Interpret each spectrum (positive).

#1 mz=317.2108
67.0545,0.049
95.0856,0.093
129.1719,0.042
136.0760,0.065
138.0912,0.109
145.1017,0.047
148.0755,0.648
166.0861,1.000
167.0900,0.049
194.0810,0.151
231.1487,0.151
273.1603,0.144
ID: Ion formula probably C20H29O3+. Another ion of the same compound would help confirm this. Much of the strong signal is not assigned to this ion. RT = 3.5 min

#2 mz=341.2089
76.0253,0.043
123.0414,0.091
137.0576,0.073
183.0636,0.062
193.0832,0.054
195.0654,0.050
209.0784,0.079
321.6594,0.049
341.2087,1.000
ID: Ion formula probably C20H30NaO3+. Another ion of the same compound would help confirm this. RT = 5.7 min

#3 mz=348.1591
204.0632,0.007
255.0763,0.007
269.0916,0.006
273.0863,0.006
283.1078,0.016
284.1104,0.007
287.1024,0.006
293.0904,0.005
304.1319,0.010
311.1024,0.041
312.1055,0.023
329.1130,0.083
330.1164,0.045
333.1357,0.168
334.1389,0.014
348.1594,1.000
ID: Composition C22H22NO3+; not identified further. RT = 3.1 min

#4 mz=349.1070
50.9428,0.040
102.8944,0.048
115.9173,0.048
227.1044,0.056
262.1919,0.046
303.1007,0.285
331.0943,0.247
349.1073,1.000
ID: Composition C21H17O5+; not identified further. RT = 4.6 min

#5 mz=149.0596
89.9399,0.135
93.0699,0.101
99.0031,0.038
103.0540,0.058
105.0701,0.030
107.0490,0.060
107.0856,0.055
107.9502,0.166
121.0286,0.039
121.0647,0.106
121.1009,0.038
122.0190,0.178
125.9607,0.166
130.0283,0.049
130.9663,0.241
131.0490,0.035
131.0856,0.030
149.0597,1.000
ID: Ion formula probably C9H9O2+. RT = 2.0 min

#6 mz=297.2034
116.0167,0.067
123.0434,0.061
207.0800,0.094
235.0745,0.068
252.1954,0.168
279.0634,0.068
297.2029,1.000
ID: Ion formula probably C15H30NaO4+. RT = 2.9 min

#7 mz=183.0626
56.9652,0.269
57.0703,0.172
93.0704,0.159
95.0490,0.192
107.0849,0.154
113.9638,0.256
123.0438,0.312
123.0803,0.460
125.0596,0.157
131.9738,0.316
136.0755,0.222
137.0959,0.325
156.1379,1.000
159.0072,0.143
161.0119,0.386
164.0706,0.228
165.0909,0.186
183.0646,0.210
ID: By mass alone: 57.0703 C4H9+. RT = 2.7 min

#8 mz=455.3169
95.0857,0.136 (C7H11+)
105.0696,0.116 (C8H9+)
107.0855,0.119 (C8H11+)
119.0855,0.266 (C9H11+)
121.1012,0.113 (C9H13+)
123.0421,0.095
133.1011,0.137 (C10H13+)
137.0961,0.120 (C9H13O+)
145.1012,0.121 (C11H13+)
147.1169,0.183 (C11H15+)
151.1117,0.224 (C10H15O+)
159.1173,0.111 (C12H15+)
187.1478,0.105 (C14H19+)
191.1427,0.123 (C13H19O+)
201.1633,0.174 (C15H21+)
203.1430,0.756 (C14H19O+)
205.1584,0.142 (C14H21O+)
455.3158,1.000 (C29H43O4+ precursor)
ID: Ion formula probably C29H43O4+. A better scan would help confirm this. RT = 4.3 min

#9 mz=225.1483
81.0700,0.103 (C6H9+ loss of C7H12O3)
95.0854,0.136 (C7H11+ loss of C6H10O3)
105.0698,0.193 (C8H9+ loss of C5H12O3)
107.0854,0.116 (C8H11+ loss of C5H10O3)
109.1005,0.094 (C8H13+ loss of C5H8O3)
119.0854,0.374 (C9H11+ loss of C4H10O3)
121.1011,0.307 (C9H13+ loss of C4H8O3)
135.1168,0.092 (C10H15+ loss of C3H6O3)
161.1324,1.000 (C12H17+ loss of CH2O2 + H2O)
179.0854,0.333
179.1057,0.076 (C11H15O2+ loss of C2H6O)
179.1427,0.390 (C12H19O+ loss of CH2O2)
189.1269,0.100 (C13H17O+ loss of 2 H2O)
197.0961,0.365
207.0800,0.370
207.1375,0.172 (C13H19O2+ loss of H2O)
210.0675,0.305
225.1478,0.547 (C13H21O3+ precursor)
ID: Likely formula C13H20O3 ([M+H]+, ion C13H21O3+). RT = 3.0 min

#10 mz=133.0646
51.0677,0.044
68.0100,0.051
79.0544,0.162 (C6H7+ loss of C3H2O)
89.0020,0.253
90.0008,0.113
91.0542,0.155 (C7H7+ loss of C2H2O)
98.0074,0.117
101.9263,0.056
105.0698,0.833 (C8H9+ loss of CO)
109.0332,0.058
122.0194,0.100
123.0803,0.261
133.0646,1.000 (C9H9O+ precursor)
ID: Ion formula probably C9H9O+. The call may need more than this one scan. RT = 6.3 min.
Candidates for C9H10O2 [M+H-H2O]+, with the chance of each: 0.32 3,5-dimethylbenzoic acid, Cc1cc(C)cc(C(=O)O)c1; 0.04 3,4-Dimethylbenzoic acid, Cc1ccc(C(=O)O)cc1C; 0.64 other

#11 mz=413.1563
71.9909,0.041
79.0278,0.040
118.8652,0.046
123.0415,0.093 (C5H8NaO2+)
137.0561,0.065
155.1334,0.049
189.0519,1.000 (C9H10NaO3+)
195.1201,0.053
229.1771,0.049
247.0935,0.052 (C12H16NaO4+ loss of C9H10O3)
325.9595,0.050
413.1553,0.204 (C21H26NaO7+ precursor)
ID: Ion formula probably C21H26NaO7+. RT = 5.9 min

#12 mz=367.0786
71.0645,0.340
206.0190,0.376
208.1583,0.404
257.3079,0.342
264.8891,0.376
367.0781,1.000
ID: Ion formula probably C18H16NaO7+. RT = 2.6 min

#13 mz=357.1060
79.1124,0.435
79.9427,0.481
81.9777,0.516
123.0419,0.477 (C5H8NaO2+)
209.0785,0.980 (C9H14NaO4+ loss of C7H4N2O2)
357.1072,1.000 (C16H18N2NaO6+ precursor)
ID: Likely formula C16H18N2O6 ([M+Na]+, ion C16H18N2NaO6+). Another ion of the same compound would help confirm this. RT = 3.5 min

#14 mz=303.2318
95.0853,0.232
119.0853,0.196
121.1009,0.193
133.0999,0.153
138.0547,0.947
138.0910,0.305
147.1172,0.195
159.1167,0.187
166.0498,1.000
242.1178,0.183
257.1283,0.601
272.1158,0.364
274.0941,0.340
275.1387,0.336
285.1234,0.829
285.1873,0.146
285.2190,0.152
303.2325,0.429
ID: Likely formula C20H30O2 ([M+H]+, ion C20H31O2+). RT = 3.7 min

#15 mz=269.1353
54.9453,0.043
121.0614,0.060 (C6H10NaO+ loss of C6H12O4)
123.0413,0.382 (C5H8NaO2+ loss of C7H14O3)
137.0573,0.083 (C6H10NaO2+ loss of C6H12O3)
181.0826,0.211 (C8H14NaO3+ loss of C4H8O2)
195.0985,0.102 (C9H16NaO3+ loss of C3H6O2)
211.0938,0.246 (C9H16NaO4+ loss of C3H6O)
253.2471,0.056
269.1356,1.000 (C12H22NaO5+ precursor)
ID: Likely formula C12H22O5 ([M+Na]+, ion C12H22NaO5+). RT = 11.8 min

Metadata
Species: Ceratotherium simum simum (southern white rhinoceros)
Acquired on: Q Exactive
Preparation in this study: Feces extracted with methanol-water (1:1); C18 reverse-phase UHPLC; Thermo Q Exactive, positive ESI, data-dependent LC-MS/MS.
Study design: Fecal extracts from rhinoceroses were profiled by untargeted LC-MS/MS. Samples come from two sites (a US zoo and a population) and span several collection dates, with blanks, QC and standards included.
Material: feces
Extract: methanol-water (1:1)
Sex: male
Method: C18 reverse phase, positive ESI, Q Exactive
Health: healthy
Project: SD Zoo - Rhino fecal samples 2019
